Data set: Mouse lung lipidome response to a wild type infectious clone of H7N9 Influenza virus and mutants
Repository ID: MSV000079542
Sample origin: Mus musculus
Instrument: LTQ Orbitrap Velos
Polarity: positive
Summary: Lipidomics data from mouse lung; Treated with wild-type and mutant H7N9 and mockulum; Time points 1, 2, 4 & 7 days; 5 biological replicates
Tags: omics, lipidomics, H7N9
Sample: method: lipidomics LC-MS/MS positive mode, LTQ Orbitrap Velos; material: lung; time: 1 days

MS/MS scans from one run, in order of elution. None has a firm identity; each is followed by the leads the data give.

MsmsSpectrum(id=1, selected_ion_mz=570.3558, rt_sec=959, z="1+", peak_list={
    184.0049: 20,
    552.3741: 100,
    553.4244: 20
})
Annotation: The ion is C30H53NO7P+. This scan alone may not settle the call. Much of the strong signal is not assigned to this ion.

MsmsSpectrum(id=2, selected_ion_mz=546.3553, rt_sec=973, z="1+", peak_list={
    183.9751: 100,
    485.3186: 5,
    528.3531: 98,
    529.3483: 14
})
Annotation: The ion is C28H53NO7P+. This scan alone may not settle the call.

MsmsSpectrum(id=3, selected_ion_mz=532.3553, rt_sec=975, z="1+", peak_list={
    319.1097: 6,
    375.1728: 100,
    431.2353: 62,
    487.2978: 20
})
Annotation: Precursor loses C2H7N to 487.2978. Tentative formulas, best first: C31H51NO4P+ 0.44.
